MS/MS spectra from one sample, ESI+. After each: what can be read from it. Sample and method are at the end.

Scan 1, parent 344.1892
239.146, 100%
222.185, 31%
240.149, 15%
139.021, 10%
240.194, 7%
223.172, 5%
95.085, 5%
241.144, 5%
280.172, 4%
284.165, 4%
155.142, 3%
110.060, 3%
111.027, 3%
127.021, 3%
Tentative composition C17H30NO4S+. Estimated probability 0.57. Elutes at 2.6 min.
Peak formulas, by exact mass: 280.172 C16H26NOS+ (CH2O2 + H2O lost) | 241.144 C13H21O4+ | 239.146 C14H23OS+ | 222.185 C14H24NO+ | 139.021 C7H7OS+ | 95.085 C7H11+

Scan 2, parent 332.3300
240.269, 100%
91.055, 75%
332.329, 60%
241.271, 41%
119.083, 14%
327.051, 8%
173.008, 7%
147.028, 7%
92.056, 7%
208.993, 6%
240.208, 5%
The ion is C23H42N+. Likely class: Benzene and substituted derivatives. A better scan would help confirm this. Estimated probability 0.98. Elutes at 4.9 min.
Peak formulas, by exact mass: 332.329 C23H42N+ (precursor) | 240.269 C16H34N+ (C7H8 lost) | 91.055 C7H7+

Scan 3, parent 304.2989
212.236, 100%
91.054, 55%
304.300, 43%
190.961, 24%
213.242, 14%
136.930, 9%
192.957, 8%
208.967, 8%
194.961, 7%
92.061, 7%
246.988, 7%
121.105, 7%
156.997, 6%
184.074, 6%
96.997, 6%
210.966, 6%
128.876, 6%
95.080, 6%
The ion is C21H38N+. Elutes at 4.0 min.

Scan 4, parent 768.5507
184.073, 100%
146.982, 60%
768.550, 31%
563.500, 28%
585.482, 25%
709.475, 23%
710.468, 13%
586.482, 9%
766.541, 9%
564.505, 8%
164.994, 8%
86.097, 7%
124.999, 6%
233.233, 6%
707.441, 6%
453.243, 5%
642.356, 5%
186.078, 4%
Tentative composition C43H79NO8P+. Estimated probability 0.52. Elutes at 6.1 min.
Peak formulas, by exact mass: 768.550 C43H79NO8P+ (precursor) | 709.475 C40H70O8P+ (C3H9N lost) | 586.482 C37H64NO4+ | 563.500 C36H67O4+ | 184.073 C5H15NO4P+ | 164.994 C4H6O5P+ | 124.999 C2H6O4P+ | 86.097 C5H12N+

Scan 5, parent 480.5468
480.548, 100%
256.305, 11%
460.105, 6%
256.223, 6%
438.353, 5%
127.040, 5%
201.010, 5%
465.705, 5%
Tentative composition C33H70N+. A better scan would help confirm this. Elutes at 5.8 min.

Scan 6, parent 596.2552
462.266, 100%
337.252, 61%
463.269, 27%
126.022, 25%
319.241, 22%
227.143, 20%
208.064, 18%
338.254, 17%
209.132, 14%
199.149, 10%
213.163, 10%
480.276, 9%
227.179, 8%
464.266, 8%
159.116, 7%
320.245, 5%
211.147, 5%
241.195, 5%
[M+H]+ of C26H45NO10S2; a weak lead is 3-Sulfocholyltaurine, CC(CCC(=O)NCCS(=O)(=O)O)C1CCC2C3C(O)CC4CC(OS(=O)(=O)O)CCC4(C)C3CC(O)C12C or something close to it. Likely class: Steroids and steroid derivatives. Estimated probability 0.53. Elutes at 2.1 min.
Peak formulas, by exact mass: 337.252 C24H33O+ | 319.241 C24H31+ | 241.195 C18H25+ | 227.179 C17H23+ | 227.143 C16H19O+ | 213.163 C16H21+ | 211.147 C16H19+ | 209.132 C16H17+ | 208.064 C7H14NO4S+ | 199.149 C15H19+ | 159.116 C12H15+ | 126.022 C2H8NO3S+
Candidates for C26H45NO10S2 [M+H]+, with the chance of each: 3-Sulfocholyltaurine, CC(CCC(=O)NCCS(=O)(=O)O)C1CCC2C3C(O)CC4CC(OS(=O)(=O)O)CCC4(C)C3CC(O)C12C (40%) | CC(CCC(=O)NCCS(=O)(=O)O)C1CCC2C3C(OS(=O)(=O)O)CC4CC(O)CCC4(C)C3CC(O)C12C (13%) | CC(CCC(=O)NCCS(=O)(=O)O)C1CCC2C3C(OS(=O)(=O)O)C(O)C4CC(O)CCC4(C)C3CCC12C (6%) | none of these (41%)

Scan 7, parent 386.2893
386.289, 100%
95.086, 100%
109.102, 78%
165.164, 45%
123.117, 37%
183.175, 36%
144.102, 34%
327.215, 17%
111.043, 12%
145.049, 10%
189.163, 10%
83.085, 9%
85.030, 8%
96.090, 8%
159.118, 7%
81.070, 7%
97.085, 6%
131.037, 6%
Ion C21H40NO5+, likely [M+H]+ of C21H39NO5; structure open. Estimated probability 0.81. Elutes at 2.9 min.
Peak formulas, by exact mass: 386.289 C21H40NO5+ (precursor) | 327.215 C18H31O5+ (C3H9N lost) | 189.163 C14H21+ | 183.175 C12H23O+ | 165.164 C12H21+ | 145.049 C6H9O4+ | 144.102 C7H14NO2+ | 123.117 C9H15+ | 109.102 C8H13+ | 95.086 C7H11+ | 83.085 C6H11+ | 81.070 C6H9+

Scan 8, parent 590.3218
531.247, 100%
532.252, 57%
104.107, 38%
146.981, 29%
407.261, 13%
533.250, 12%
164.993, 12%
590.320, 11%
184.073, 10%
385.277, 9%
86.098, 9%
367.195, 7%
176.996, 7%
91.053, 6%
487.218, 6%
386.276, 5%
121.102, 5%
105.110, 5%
Tentatively the lipid LPC 22:6 (C30H50NO7P, [M+Na]+). Estimated probability 0.60. Elutes at 3.4 min.
Peak formulas, by exact mass: 590.320 C30H50NNaO7P+ (precursor) | 531.247 C27H41NaO7P+ (C3H9N lost) | 164.993 C2H7NaO5P+ | 146.981 C2H5NaO4P+ | 104.107 C5H14NO+ | 91.053 C7H7+

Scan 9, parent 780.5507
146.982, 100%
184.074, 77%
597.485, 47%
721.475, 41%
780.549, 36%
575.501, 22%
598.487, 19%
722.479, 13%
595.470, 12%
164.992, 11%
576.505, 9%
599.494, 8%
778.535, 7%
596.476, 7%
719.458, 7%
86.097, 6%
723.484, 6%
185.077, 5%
Tentatively the lipid PC 34:2 (C42H80NO8P, [M+Na]+). Estimated probability 0.59. Elutes at 5.7 min.
Peak formulas, by exact mass: 780.549 C42H80NNaO8P+ (precursor) | 721.475 C39H71NaO8P+ (C3H9N lost) | 164.992 C2H7NaO5P+ | 146.982 C2H5NaO4P+

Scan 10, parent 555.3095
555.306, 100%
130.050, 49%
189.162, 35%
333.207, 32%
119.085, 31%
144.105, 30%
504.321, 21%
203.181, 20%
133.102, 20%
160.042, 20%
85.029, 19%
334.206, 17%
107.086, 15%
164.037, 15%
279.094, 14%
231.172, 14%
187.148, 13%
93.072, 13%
Tentative composition C28H47N2O7S+. A better scan would help confirm this. Estimated probability 0.77. Elutes at 2.6 min.
Peak formulas, by exact mass: 555.306 C28H47N2O7S+ (precursor) | 504.321 C28H44N2O6+• | 334.206 C16H32NO4S+ | 333.207 C20H29O4+ | 279.094 C17H15N2S+ | 203.181 C12H27S+ | 187.148 C14H19+ | 164.037 C5H10NO3S+ | 160.042 C6H10NO2S+ | 133.102 C10H13+ | 130.050 C5H8NO3+ | 119.085 C9H11+ | 107.086 C8H11+

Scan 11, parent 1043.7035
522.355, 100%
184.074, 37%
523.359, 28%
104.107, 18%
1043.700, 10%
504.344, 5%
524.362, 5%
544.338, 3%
The ion is C52H105N2O14P2+. Much of the strong signal is not assigned to this ion. Elutes at 3.8 min.

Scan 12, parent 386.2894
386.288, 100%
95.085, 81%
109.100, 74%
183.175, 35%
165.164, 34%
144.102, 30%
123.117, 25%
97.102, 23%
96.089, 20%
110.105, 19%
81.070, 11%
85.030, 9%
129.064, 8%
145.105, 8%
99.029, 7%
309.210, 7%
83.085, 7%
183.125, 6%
Ion C21H40NO5+, likely [M+H]+ of C21H39NO5; structure open. Estimated probability 0.81. Elutes at 2.9 min.
Peak formulas, by exact mass: 386.288 C21H40NO5+ (precursor) | 183.175 C12H23O+ | 165.164 C12H21+ | 144.102 C7H14NO2+ | 123.117 C9H15+ | 109.100 C8H13+ | 97.102 C7H13+ | 95.085 C7H11+ | 83.085 C6H11+ | 81.070 C6H9+

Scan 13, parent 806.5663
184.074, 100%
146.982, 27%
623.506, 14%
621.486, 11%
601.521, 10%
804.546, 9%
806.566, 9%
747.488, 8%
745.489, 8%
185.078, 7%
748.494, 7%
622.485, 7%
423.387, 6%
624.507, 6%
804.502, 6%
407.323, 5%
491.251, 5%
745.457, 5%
Likely the lipid PC 38:6 (C46H80NO8P, [M+H]+). Estimated probability 0.78. Elutes at 5.7 min.
Peak formulas, by exact mass: 806.566 C46H81NO8P+ (precursor) | 748.494 C42H71NO8P+ (C4H10 lost) | 622.485 C40H64NO4+ | 184.074 C5H15NO4P+

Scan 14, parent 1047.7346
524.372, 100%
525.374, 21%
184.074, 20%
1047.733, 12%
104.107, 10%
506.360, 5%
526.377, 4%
The ion is C52H109N2O14P2+. Much of the strong signal is not assigned to this ion. Elutes at 4.3 min.

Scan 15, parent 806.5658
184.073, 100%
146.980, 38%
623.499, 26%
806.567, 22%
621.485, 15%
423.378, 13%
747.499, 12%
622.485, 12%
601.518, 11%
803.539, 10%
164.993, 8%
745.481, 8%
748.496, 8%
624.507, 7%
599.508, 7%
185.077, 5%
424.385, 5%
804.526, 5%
Ion C46H81NO8P+, likely [M+H]+ of C46H80NO8P; structure open. Likely class: Glycerophospholipids. Estimated probability 0.76. Elutes at 5.5 min.
Peak formulas, by exact mass: 806.567 C46H81NO8P+ (precursor) | 747.499 C43H72O8P+ (C3H9N lost) | 622.485 C40H64NO4+ | 601.518 C39H69O4+ | 184.073 C5H15NO4P+

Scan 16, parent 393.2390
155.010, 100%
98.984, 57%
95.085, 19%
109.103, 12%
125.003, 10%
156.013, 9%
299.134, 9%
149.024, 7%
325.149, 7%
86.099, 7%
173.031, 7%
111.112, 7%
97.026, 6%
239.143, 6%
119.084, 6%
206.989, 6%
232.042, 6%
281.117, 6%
Ion C19H38O6P+, likely [M+H]+ of C19H37O6P; structure open. Estimated probability 0.79. Elutes at 4.1 min.
Peak formulas, by exact mass: 155.010 C3H8O5P+ | 149.024 C8H5O3+ | 98.984 H4O4P+ | 95.085 C7H11+
Candidates for C19H37O6P [M+H]+, with the chance of each: CPA(16:0/0:0), CCCCCCCCCCCCCCCC(=O)OCC1COP(=O)(O)O1 (30%) | none of these (70%)

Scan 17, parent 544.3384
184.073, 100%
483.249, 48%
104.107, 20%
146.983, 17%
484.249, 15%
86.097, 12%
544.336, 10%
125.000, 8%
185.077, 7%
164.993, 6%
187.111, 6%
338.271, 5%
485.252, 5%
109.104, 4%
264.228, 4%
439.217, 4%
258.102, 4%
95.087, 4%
Tentatively the lipid LPC 20:4 (C28H50NO7P, [M+H]+). Estimated probability 0.69. Elutes at 3.5 min.
Peak formulas, by exact mass: 187.111 C13H15O+ | 184.073 C5H15NO4P+ | 125.000 C2H6O4P+ | 104.107 C5H14NO+ | 86.097 C5H12N+

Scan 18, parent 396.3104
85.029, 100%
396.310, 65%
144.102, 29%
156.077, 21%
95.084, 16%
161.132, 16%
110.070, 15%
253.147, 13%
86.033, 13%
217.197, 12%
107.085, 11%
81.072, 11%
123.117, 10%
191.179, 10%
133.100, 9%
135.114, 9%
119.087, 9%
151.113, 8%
Tentative composition C23H42NO4+. Estimated probability 0.88. Elutes at 3.6 min.
Peak formulas, by exact mass: 396.310 C23H42NO4+ (precursor) | 191.179 C14H23+ | 161.132 C12H17+ | 144.102 C7H14NO2+ | 123.117 C9H15+ | 107.085 C8H11+ | 95.084 C7H11+ | 85.029 C4H5O2+

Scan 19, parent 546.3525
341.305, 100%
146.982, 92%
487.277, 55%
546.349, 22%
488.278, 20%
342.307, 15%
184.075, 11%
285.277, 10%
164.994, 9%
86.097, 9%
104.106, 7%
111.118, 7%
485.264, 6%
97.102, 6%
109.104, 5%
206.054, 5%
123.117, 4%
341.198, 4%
Likely the lipid LPC 18:0 (C26H54NO7P, [M+Na]+). Estimated probability 0.75. Elutes at 4.2 min.
Peak formulas, by exact mass: 546.349 C26H54NNaO7P+ (precursor) | 487.277 C23H45NaO7P+ (C3H9N lost) | 341.305 C21H41O3+ | 285.277 C18H37O2+ | 206.054 C5H14NNaO4P+ | 184.075 C12H10NO+ | 146.982 C2H5NaO4P+ | 104.106 C5H14NO+ | 97.102 C7H13+

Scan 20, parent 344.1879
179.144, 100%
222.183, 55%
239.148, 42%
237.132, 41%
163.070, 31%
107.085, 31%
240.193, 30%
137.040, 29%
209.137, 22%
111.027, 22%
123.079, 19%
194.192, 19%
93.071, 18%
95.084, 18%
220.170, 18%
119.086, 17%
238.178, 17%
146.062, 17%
Tentative composition C17H30NO4S+. A better scan would help confirm this. Elutes at 2.4 min.

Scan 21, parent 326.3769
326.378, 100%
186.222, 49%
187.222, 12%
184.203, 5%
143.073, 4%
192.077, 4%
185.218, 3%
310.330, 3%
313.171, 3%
[M]+ of C22H48N; a weak lead is Didecyl-dimethylammonium, CCCCCCCCCC[N+](C)(C)CCCCCCCCCC or something close to it. Likely class: Organonitrogen compounds. A better scan would help confirm this. Estimated probability 0.58. Elutes at 6.1 min.
Peak formulas, by exact mass: 326.378 C22H48N+ (precursor) | 186.222 C12H28N+
Candidates for C22H48N [M]+, with the chance of each: Didecyl-dimethylammonium, CCCCCCCCCC[N+](C)(C)CCCCCCCCCC (58%) | none of these (42%)

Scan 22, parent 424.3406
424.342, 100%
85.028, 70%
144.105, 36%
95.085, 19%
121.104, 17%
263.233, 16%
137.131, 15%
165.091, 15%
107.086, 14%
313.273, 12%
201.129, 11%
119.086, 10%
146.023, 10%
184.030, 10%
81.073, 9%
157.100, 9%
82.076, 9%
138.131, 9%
Tentative composition C25H46NO4+. Elutes at 4.2 min.

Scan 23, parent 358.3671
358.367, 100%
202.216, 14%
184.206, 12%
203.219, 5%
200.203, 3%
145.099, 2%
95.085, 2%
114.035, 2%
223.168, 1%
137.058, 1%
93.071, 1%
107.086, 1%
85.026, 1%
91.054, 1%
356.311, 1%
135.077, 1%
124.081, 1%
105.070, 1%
Tentative composition C22H48NO2+. Estimated probability 0.77. Elutes at 2.4 min.
Peak formulas, by exact mass: 358.367 C22H48NO2+ (precursor) | 202.216 C12H28NO+ | 184.206 C12H26N+ | 107.086 C8H11+ | 95.085 C7H11+

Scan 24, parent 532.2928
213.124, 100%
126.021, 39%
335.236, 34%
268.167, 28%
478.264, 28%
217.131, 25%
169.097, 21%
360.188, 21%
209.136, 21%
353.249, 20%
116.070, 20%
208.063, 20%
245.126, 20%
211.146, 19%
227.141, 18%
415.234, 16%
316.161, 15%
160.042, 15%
The ion is C26H46NO8S+. A better scan would help confirm this. Elutes at 2.0 min.

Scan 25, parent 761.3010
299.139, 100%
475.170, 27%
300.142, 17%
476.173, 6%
[M+H]+ of C39H44N4O12; a weak lead is Bilirubin glucuronide, C=CC1=C(C)C(=Cc2[nH]c(Cc3[nH]c(C=C4NC(=O)C(C)=C4C=C)c(C)c3CCC(=O)O)c(CCC(=O)OC3OC(C(=O)O)C(O)C(O)C3O)c2C)NC1=O or something close to it. Likely class: Tetrapyrroles and derivatives. Estimated probability 0.53. Elutes at 2.7 min.
Peak formulas, by exact mass: 475.170 C23H27N2O9+ | 299.139 C17H19N2O3+
Candidates for C39H44N4O12 [M+H]+, with the chance of each: Bilirubin glucuronide, C=CC1=C(C)C(=Cc2[nH]c(Cc3[nH]c(C=C4NC(=O)C(C)=C4C=C)c(C)c3CCC(=O)O)c(CCC(=O)OC3OC(C(=O)O)C(O)C(O)C3O)c2C)NC1=O (23%) | mono(glucosyluronic acid)bilirubin, C=CC1=C(C)C(=Cc2[nH]c(Cc3[nH]c(C=C4NC(=O)C(C)=C4C=C)c(C)c3CCC(=O)OC3OC(C(=O)O)C(O)C(O)C3O)c(CCC(=O)O)c2C)NC1=O (21%) | C=CC1=C(C)C(=Cc2[nH]c(Cc3[nH]c(C=C4NC(=O)C(C)=C4C=C)c(C)c3CCC(=O)O)c(CCC(=O)OC3C(O)C(O)OC(C(=O)O)C3O)c2C)NC1=O (3%) | C=CC1=C(C)C(=Cc2[nH]c(Cc3[nH]c(C=C4NC(=O)C(C)=C4C=C)c(C)c3CCC(=O)O)c(CCC(=O)OC3C(O)OC(C(=O)O)C(O)C3O)c2C)NC1=O (3%) | none of these (50%)

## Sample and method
Source: Mus musculus
MS platform: impact
Genotype: ApoE knockout
Material: feces
Project: ApoE-Knockout Mice Hypoxia Antibiotics
